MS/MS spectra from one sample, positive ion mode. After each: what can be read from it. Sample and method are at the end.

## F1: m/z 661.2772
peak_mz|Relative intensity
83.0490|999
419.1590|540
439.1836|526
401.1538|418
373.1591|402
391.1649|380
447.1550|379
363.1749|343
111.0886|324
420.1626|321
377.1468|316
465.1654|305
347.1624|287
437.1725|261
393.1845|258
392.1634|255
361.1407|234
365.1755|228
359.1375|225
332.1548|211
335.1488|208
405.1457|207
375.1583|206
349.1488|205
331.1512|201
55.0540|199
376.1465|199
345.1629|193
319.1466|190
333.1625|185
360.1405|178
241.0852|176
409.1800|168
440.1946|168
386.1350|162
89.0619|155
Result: By mass alone: 55.0540 C4H7+. It comes off at 27.9 min.

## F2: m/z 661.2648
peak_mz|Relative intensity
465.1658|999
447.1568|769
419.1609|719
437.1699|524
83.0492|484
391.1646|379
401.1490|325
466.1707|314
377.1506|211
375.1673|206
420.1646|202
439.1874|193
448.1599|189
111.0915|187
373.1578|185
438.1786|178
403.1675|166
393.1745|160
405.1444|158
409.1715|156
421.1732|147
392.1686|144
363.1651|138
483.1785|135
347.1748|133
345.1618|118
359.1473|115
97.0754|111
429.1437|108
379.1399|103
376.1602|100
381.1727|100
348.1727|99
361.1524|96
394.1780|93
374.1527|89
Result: By mass alone: 111.0915 C6H11N2+, 97.0754 C5H9N2+. It comes off at 27.9 min.

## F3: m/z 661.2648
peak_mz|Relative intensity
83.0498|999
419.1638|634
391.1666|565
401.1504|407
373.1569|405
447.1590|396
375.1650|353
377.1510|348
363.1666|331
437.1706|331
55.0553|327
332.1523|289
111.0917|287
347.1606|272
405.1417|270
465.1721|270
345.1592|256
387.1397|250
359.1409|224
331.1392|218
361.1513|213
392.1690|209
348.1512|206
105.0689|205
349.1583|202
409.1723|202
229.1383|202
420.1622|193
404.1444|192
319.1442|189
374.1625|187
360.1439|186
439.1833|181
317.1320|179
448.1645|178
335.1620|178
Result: By mass alone: 111.0917 C6H11N2+, 83.0498 C5H7O+. It comes off at 27.9 min.

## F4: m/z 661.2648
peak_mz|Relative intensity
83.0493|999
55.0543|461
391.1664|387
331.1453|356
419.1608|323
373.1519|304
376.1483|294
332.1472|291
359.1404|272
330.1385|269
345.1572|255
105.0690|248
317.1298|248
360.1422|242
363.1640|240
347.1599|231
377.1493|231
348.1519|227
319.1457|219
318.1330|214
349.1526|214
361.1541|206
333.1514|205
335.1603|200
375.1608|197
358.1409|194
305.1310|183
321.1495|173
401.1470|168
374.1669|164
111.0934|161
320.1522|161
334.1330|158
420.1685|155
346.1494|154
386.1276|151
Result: By mass alone: 105.0690 C8H9+, 55.0543 C4H7+. It comes off at 27.9 min.

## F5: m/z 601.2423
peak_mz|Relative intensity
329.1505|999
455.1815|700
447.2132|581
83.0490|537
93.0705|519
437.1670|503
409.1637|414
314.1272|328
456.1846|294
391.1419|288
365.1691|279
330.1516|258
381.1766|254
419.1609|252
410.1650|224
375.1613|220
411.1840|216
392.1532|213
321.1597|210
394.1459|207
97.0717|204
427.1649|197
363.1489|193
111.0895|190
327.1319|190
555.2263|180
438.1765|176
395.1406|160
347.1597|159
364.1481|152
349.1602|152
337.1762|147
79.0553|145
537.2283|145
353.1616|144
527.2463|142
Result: Precursor loses CH2O2 + H2O to 537.2283, C6H10O4 to 455.1815. By mass alone: 93.0705 C7H9+. Candidate ion formulas, none certain: C23H41N2O16+ (score 0.16, explains 100%). It comes off at 28.0 min.

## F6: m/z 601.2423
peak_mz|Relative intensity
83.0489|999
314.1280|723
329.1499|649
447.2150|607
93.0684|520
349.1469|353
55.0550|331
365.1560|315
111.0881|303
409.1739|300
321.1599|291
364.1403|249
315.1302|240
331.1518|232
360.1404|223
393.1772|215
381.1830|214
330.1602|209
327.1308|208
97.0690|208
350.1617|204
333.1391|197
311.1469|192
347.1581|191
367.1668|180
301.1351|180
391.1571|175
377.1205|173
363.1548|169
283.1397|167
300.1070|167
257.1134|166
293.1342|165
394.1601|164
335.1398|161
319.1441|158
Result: By mass alone: 55.0550 C4H7+. Candidate ion formulas, none certain: C23H41N2O16+ (score 0.14, explains 87%). It comes off at 28.0 min.

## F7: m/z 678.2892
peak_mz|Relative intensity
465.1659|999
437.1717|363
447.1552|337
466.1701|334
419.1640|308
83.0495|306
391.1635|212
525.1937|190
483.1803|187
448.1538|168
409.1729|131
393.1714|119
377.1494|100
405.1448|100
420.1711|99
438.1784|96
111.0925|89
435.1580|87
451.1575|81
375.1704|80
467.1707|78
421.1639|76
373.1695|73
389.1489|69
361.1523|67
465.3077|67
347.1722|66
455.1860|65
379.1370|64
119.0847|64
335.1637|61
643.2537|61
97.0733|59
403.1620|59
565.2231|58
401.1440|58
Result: By mass alone: 119.0847 C9H11+, 83.0495 C5H7O+. It comes off at 28.0 min.

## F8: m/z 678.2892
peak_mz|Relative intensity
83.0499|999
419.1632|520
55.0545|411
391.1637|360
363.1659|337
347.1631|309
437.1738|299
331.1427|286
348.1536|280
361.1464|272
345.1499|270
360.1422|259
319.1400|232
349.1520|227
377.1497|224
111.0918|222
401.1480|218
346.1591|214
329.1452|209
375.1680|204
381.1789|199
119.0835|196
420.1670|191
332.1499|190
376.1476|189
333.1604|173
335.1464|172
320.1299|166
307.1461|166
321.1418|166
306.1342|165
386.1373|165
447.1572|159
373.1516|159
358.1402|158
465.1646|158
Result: By mass alone: 111.0918 C6H11N2+, 83.0499 C5H7O+, 55.0545 C4H7+. It comes off at 28.0 min.

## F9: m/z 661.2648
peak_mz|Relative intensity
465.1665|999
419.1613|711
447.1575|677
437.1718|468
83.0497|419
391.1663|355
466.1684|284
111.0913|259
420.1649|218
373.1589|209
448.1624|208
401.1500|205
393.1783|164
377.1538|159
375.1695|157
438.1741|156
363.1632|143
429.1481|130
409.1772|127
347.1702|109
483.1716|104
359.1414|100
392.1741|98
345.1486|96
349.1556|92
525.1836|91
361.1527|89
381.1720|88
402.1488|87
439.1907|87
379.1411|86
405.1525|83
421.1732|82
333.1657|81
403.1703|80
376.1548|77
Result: By mass alone: 111.0913 C6H11N2+, 83.0497 C5H7O+. It comes off at 28.0 min.

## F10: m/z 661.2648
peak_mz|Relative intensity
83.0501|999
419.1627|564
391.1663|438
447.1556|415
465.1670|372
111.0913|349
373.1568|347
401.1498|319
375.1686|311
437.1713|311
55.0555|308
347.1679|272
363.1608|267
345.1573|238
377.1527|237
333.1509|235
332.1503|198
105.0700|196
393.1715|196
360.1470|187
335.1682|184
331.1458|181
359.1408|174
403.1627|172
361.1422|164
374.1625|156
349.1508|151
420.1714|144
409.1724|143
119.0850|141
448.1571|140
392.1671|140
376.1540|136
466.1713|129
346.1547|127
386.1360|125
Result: By mass alone: 119.0850 C9H11+, 111.0913 C6H11N2+, 105.0700 C8H9+. It comes off at 28.0 min.

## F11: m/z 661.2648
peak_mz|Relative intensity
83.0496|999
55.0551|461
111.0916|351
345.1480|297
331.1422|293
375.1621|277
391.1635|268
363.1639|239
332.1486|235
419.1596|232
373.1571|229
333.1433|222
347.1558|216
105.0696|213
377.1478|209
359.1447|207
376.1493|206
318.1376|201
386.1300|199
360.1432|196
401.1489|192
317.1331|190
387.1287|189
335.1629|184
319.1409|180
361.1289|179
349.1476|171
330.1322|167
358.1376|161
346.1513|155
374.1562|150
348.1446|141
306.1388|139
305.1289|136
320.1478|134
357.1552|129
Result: By mass alone: 111.0916 C6H11N2+, 105.0696 C8H9+, 83.0496 C5H7O+, 55.0551 C4H7+. It comes off at 28.0 min.

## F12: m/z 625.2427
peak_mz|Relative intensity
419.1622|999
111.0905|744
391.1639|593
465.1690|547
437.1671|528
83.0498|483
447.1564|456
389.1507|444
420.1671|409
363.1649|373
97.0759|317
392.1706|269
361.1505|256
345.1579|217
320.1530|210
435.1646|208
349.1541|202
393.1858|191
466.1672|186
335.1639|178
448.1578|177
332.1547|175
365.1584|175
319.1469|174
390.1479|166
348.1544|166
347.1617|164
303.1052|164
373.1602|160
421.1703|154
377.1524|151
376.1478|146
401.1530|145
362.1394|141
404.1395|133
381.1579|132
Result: By mass alone: 97.0759 C5H9N2+, 83.0498 C5H7O+. It comes off at 28.0 min.

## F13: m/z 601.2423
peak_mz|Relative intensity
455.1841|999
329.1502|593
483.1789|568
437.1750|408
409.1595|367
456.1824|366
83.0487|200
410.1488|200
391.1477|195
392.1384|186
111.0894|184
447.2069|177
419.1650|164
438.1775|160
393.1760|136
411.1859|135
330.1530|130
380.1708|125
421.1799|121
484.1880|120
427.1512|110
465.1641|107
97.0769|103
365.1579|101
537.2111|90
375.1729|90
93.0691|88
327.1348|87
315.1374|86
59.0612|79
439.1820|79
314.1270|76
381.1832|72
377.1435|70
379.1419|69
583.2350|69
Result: Precursor loses C6H10O4 to 455.1841, C6H12O6 to 421.1799. By mass alone: 93.0691 C7H9+, 59.0612 C2H7N2+. It comes off at 28.0 min.

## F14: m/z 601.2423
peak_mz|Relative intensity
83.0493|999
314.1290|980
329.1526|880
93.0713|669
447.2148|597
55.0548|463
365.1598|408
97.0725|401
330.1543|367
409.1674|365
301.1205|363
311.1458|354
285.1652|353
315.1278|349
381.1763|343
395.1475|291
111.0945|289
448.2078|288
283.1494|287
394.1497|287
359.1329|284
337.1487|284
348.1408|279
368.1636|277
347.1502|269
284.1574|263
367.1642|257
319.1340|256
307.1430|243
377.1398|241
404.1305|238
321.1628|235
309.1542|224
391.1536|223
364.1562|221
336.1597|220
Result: By mass alone: 83.0493 C5H7O+, 55.0548 C4H7+. It comes off at 28.0 min.

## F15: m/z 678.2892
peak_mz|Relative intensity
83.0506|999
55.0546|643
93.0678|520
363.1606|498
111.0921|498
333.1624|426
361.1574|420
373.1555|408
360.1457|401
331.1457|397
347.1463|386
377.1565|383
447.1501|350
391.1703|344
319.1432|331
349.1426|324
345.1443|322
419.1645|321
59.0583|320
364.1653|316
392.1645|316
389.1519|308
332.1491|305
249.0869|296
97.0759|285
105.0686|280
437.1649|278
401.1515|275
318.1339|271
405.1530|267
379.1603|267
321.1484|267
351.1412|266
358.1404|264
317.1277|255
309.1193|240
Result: By mass alone: 111.0921 C6H11N2+, 97.0759 C5H9N2+, 55.0546 C4H7+. It comes off at 28.1 min.

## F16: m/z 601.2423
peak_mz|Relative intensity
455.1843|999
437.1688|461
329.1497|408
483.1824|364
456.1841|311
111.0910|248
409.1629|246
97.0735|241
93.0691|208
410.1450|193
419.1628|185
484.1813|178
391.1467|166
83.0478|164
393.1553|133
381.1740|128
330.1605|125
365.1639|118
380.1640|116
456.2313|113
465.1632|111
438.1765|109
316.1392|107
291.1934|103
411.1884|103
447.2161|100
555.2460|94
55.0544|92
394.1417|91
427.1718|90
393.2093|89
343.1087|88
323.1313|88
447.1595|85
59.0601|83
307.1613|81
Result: Precursor loses C6H10O4 to 455.1843. By mass alone: 111.0910 C6H11N2+, 93.0691 C7H9+, 59.0601 C2H7N2+, 55.0544 C4H7+. It comes off at 28.1 min.

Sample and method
Organism: Sarcandra hainanensis
Acquired on: 6520B Q-TOF LC/MS
Preparation in this study: Plant extract analysed by UPLC-MS/MS on an Agilent 6520B Q-TOF in positive mode, with separate acquisitions for precursor ranges 200-400, 400-600 and 600-1000.
Sample metadata: material: plant extract
Study: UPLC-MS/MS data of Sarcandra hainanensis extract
